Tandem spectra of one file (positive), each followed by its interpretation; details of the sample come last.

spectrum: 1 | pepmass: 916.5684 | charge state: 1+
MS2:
89.0595;1.00 <C4H9O2+ (*CCOCCO)>
133.0859;0.54 <C6H13O3+ (*CCOCCOCCO)>
87.0439;0.25 <C4H7O2+>
177.1118;0.05 <C8H17O4+ (*CCOCCOCCOCCO)>
131.0700;0.05 <C6H11O3+>
117.0903;0.03
107.0698;0.03
175.0963;0.03
90.0629;0.03
$$$$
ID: Likely OCCOCCOCCOCCOCCOCCOCCOCCOCCOCCOCCOCCOCCOCCOCCOCCOCCOCCOCCOCCO (C40H82O21, [M+NH4]+). Class: Organooxygen compounds. Confidence 0.77. Retention 8.9 min.
Structure candidates for C40H82O21 [M+NH4]+, most likely first: OCCOCCOCCOCCOCCOCCOCCOCCOCCOCCOCCOCCOCCOCCOCCOCCOCCOCCOCCOCCO: 0.77; something else: 0.23

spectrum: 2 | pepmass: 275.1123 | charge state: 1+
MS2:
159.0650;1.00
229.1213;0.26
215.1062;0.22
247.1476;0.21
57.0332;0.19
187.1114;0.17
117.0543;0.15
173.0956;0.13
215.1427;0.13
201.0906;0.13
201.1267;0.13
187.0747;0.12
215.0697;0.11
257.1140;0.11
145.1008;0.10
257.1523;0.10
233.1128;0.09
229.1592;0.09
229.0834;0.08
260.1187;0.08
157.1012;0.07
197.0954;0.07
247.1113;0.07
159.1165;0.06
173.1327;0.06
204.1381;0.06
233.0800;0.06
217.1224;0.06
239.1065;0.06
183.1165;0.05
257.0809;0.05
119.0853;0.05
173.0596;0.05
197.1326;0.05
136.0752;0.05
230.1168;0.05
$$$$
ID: Ion formula probably C12H19O7+. Retention 9.3 min.

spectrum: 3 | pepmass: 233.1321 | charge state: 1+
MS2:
233.1317;1.00 <precursor>
151.0322;0.13
218.1087;0.09 <C17H14+•>
91.0539;0.08 <C7H7+>
191.0852;0.06 <C15H11+ (C3H6 lost)>
205.1010;0.06 <C16H13+ (C2H4 lost)>
105.0696;0.06 <C8H9+>
173.1322;0.03
155.0853;0.03 <C12H11+ (C6H6 lost)>
117.0696;0.03 <C9H9+>
204.0927;0.02 <C16H12+•>
173.0957;0.02
178.0775;0.01 <C14H10+•>
159.1165;0.01
189.0543;0.01
145.1010;0.01 <C11H13+ (C7H4 lost)>
187.1114;0.01
129.0696;0.01 <C10H9+>
215.1421;0.01
177.0907;0.01
205.1215;0.01
191.1059;0.01
192.0929;0.01
231.1168;0.01
215.1051;0.01
119.0852;0.01 <C9H11+>
222.0462;0.01
131.0854;0.01 <C10H11+>
159.0800;0.01
187.1478;0.01
171.1161;0.01
203.0855;0.01 <C16H11+ (C2H6 lost)>
173.0592;0.01
175.1115;0.01
197.1326;0.01
$$$$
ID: Ion formula probably C18H17+. Confidence 0.81. Retention 10.3 min.

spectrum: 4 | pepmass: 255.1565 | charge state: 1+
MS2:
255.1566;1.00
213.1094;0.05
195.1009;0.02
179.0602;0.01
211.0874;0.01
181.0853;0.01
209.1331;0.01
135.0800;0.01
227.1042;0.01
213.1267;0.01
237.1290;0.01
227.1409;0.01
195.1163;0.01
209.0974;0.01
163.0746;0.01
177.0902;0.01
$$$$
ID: Ion formula probably C12H24NaO4+. Retention 9.4 min.

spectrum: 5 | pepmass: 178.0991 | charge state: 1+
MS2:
178.0987;1.00 <precursor>
97.1009;0.35 <C7H13+ (CH4ClNO lost)>
83.0852;0.22 <C6H11+ (C2H6ClNO lost)>
125.0959;0.21
142.1224;0.09 <C8H16NO+ (HCl lost)>
107.0852;0.06
100.1118;0.06 <C6H14N+ (C2H3ClO lost)>
86.0598;0.06 <C4H8NO+ (C4H9Cl lost)>
100.0754;0.05 <C5H10NO+ (C3H7Cl lost)>
55.0540;0.04 <C4H7+>
81.0695;0.02 <C6H9+ (C2H8ClNO lost)>
69.0696;0.02 <C5H9+>
57.0697;0.02 <C4H9+>
69.0334;0.02 <C4H5O+>
79.0540;0.01
72.0442;0.01
124.1117;0.01
83.0491;0.01
67.0539;0.01
88.0748;0.01
$$$$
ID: Tentatively 8-chlorooctanamide, NC(=O)CCCCCCCCl (C8H16ClNO, [M+H]+). Class: Fatty Acyls. Confidence 0.64. Retention 9.9 min.
Structure candidates for C8H16ClNO [M+H]+, most likely first: 8-chlorooctanamide, NC(=O)CCCCCCCCl: 0.64; something else: 0.36

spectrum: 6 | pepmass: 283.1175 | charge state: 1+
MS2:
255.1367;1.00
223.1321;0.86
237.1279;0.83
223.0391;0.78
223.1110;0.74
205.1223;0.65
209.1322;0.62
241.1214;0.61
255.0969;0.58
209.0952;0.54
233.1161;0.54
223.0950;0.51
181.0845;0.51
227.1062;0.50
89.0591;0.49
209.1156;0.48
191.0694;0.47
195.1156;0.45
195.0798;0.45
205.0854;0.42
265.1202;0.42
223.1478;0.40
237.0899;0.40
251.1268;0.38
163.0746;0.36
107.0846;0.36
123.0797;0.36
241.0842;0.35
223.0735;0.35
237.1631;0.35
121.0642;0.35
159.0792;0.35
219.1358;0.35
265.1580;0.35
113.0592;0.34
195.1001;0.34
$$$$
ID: Ion formula probably C14H19O6+. A better scan would help confirm this. Retention 9.4 min.

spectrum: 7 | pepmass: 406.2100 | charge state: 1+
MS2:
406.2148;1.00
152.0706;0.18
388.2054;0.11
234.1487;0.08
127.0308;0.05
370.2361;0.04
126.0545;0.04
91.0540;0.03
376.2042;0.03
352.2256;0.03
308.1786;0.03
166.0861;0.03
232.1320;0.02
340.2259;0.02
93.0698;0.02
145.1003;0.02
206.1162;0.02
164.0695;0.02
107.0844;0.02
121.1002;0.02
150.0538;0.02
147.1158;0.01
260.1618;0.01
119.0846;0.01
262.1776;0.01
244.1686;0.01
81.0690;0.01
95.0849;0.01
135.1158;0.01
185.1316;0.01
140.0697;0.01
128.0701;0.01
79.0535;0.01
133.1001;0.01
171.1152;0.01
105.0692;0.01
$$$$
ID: Low-mass fragments fit 166.0861 C9H12NO2+, 152.0706 C8H10NO2+, 128.0701 C6H10NO2+, 126.0545 C6H8NO2+, 105.0692 C8H9+, 95.0849 C7H11+, 93.0698 C7H9+, 91.0540 C7H7+. Retention 9.0 min.

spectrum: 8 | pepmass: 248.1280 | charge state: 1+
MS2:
148.0392;1.00 <C8H6NO2+>
149.0231;0.81 <C8H5O3+ (*C(=O)c1ccccc1C(=O)O)>
83.0852;0.17 <C6H11+ (*C1CCCCC1)>
230.1172;0.14 <C14H16NO2+ (H2O lost)>
100.1118;0.11 <C6H14N+ (*NC1CCCCC1)>
114.0910;0.05 <C6H12NO+>
248.1277;0.04 <precursor>
130.0286;0.03
$$$$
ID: Likely 2-(cyclohexylcarbamoyl)benzoic acid, O=C(O)c1ccccc1C(=O)NC1CCCCC1 (C14H17NO3, [M+H]+). Class: Benzene and substituted derivatives. Confidence 0.76. Retention 9.2 min.
Structure candidates for C14H17NO3 [M+H]+, most likely first: 2-(cyclohexylcarbamoyl)benzoic acid, O=C(O)c1ccccc1C(=O)NC1CCCCC1: 0.76; something else: 0.24

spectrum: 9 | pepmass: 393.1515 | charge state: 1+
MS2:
393.1517;1.00 <precursor>
277.0678;0.24 <C12H14NaO6+>
193.0493;0.10 <C10H9O4+>
149.0232;0.04 <C8H5O3+>
227.0833;0.03
278.0696;0.03
69.0696;0.02 <C5H9+>
111.1163;0.02 <C8H15+>
135.0807;0.02 <C9H11O+>
139.0733;0.02 <C6H12NaO2+>
189.0547;0.02 <C11H9O3+>
287.1270;0.02 <C17H19O4+>
269.1161;0.01 <C17H17O3+>
119.0161;0.01
241.1220;0.01 <C16H17O2+>
233.0802;0.01 <C13H13O4+>
255.1020;0.01 <C16H15O3+>
227.1069;0.01 <C15H15O2+>
205.0863;0.01 <C12H13O3+>
257.1170;0.01 <C16H17O3+>
247.1332;0.01 <C15H19O3+>
159.0800;0.01 <C11H11O+>
145.1010;0.01 <C11H13+>
255.1388;0.01
315.1228;0.01 <C18H19O5+ (H7NaO3 lost)>
269.1538;0.01
283.1332;0.01
229.1222;0.01 <C15H17O2+>
173.0955;0.01 <C12H13O+>
121.0645;0.01
199.1116;0.01
203.1054;0.01
297.1122;0.01
259.0945;0.01
329.1756;0.01
356.2226;0.01
$$$$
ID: Ion formula probably C18H26NaO8+. Confidence 0.51. Retention 10.2 min.

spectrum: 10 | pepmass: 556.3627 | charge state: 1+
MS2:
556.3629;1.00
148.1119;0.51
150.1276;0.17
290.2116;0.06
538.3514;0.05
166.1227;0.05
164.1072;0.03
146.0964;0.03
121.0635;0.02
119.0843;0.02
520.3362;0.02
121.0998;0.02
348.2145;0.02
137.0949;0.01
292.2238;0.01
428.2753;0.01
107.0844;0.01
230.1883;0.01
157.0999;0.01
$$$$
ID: Losses from the precursor: H2O to 538.3514. Low-mass fragments fit 166.1227 C10H16NO+, 164.1072 C10H14NO+, 150.1276 C10H16N+, 148.1119 C10H14N+. Retention 9.7 min.

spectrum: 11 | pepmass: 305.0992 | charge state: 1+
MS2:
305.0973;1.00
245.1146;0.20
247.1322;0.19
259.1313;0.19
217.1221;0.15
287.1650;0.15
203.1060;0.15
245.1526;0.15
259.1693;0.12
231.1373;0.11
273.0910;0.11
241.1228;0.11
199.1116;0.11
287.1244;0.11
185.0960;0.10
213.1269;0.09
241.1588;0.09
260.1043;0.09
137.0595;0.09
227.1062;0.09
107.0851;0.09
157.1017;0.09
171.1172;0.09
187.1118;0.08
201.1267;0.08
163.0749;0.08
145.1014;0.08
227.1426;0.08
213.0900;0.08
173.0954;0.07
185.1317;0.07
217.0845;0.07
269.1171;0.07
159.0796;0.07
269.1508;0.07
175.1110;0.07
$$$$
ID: Ion formula probably C14H18NaO6+. A better scan would help confirm this. Retention 9.4 min.

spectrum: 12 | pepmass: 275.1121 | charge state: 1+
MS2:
159.0651;1.00 <C7H11O4+>
57.0333;0.14 <C3H5O+>
117.0544;0.14 <C5H9O3+>
215.1057;0.07
229.1202;0.05
215.1427;0.04
187.1117;0.04
257.1134;0.04
201.0908;0.04
201.1272;0.03
187.0755;0.03
159.1166;0.03
215.0679;0.03
229.0839;0.03
99.0439;0.02
161.0959;0.02
145.1010;0.02
173.0960;0.02
233.1172;0.02
257.1544;0.02
247.1341;0.02
$$$$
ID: Ion formula probably C12H19O7+. Confidence 0.57. Retention 9.8 min.
Structure candidates for C12H18O7 [M+H]+, most likely first: 2,3-diacetyloxypropyl 4-oxopentanoate, CC(=O)CCC(=O)OCC(COC(C)=O)OC(C)=O: 0.09; CC(=O)CCC(=O)OC(COC(C)=O)COC(C)=O (in silico): 0.08; something else: 0.83

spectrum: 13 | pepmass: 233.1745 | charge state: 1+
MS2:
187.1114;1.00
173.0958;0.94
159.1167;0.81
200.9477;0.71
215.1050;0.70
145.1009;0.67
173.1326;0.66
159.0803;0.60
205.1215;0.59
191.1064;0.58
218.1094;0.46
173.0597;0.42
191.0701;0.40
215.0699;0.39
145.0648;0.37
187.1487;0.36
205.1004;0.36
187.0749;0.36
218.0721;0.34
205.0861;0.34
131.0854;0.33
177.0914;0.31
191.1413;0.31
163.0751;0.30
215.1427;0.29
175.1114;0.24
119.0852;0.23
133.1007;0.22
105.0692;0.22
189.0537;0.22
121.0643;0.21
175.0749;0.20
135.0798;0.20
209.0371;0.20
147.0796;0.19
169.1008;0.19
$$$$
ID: Unassigned. Retention 9.5 min.

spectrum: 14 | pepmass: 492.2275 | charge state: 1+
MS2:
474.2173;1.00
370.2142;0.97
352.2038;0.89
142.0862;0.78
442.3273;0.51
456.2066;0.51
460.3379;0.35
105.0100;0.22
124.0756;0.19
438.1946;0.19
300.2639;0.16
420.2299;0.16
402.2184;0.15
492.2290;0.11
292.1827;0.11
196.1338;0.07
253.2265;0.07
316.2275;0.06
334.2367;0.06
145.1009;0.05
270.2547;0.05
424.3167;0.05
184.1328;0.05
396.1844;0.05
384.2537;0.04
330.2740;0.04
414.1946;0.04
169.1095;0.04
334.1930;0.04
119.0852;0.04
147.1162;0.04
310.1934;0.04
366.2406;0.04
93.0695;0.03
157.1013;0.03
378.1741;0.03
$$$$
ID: Losses from the precursor: H2O to 474.2173, 2 H2O to 456.2066, 3 H2O to 438.1946. Low-mass fragments fit 142.0862 C7H12NO2+, 124.0756 C7H10NO+. Retention 9.4 min.

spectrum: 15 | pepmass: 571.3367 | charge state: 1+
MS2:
527.3469;1.00 <C31H47N2O5+ (CO2 lost)>
178.1223;0.82 <C11H16NO+>
318.2424;0.72 <C20H32NO2+>
196.1330;0.61 <C11H18NO2+>
150.0910;0.48 <C9H12NO+>
509.3371;0.40 <C31H45N2O4+ (CH2O3 lost)>
300.2319;0.40 <C20H30NO+>
450.2993;0.38 <C29H40NO3+>
168.1017;0.28 <C9H14NO2+>
136.1119;0.26 <C9H14N+>
250.1802;0.26 <C15H24NO2+>
150.1275;0.24 <C10H16N+>
133.0647;0.24 <C9H9O+>
468.3108;0.23 <C29H42NO4+>
133.1009;0.18 <C10H13+>
96.0803;0.17 <C6H10N+>
485.3353;0.17 <C29H45N2O4+ (C3H2O3 lost)>
232.1679;0.17
94.0647;0.15 <C6H8N+>
98.0962;0.15 <C6H12N+>
148.1120;0.14 <C10H14N+>
105.0695;0.13 <C8H9+>
122.0963;0.13 <C8H12N+>
134.0965;0.13 <C9H12N+>
432.2880;0.13 <C29H38NO2+>
180.1384;0.10 <C11H18NO+>
173.1318;0.10 <C13H17+>
467.3251;0.10 <C29H43N2O3+>
135.0806;0.10 <C9H11O+>
166.1225;0.10 <C10H16NO+>
119.0850;0.10 <C9H11+>
93.0693;0.09 <C7H9+>
161.0953;0.09 <C11H13O+>
159.1165;0.09 <C12H15+>
124.1115;0.09 <C8H14N+>
282.2213;0.09 <C20H28N+>
$$$$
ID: C32H47N2O7+; most likely C32H46N2O7 as [M+H]+. No structure assigned. A better scan would help confirm this. Confidence 0.80. Retention 10.0 min.

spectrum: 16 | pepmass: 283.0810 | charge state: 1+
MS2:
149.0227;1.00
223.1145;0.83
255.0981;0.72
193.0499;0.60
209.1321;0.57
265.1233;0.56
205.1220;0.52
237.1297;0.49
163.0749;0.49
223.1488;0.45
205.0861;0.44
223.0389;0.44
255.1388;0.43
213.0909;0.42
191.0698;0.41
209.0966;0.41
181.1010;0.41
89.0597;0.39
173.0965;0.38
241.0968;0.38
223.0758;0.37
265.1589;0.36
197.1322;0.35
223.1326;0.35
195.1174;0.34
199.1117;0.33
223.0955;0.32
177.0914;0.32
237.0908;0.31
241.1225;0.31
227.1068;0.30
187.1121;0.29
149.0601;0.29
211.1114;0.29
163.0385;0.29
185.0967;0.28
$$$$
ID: C13H15O7+; most likely C13H14O7 as [M+H]+. No structure assigned. Retention 9.3 min.

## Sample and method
Source given for the study: environmental samples
Acquired on: Q Exactive
Preparation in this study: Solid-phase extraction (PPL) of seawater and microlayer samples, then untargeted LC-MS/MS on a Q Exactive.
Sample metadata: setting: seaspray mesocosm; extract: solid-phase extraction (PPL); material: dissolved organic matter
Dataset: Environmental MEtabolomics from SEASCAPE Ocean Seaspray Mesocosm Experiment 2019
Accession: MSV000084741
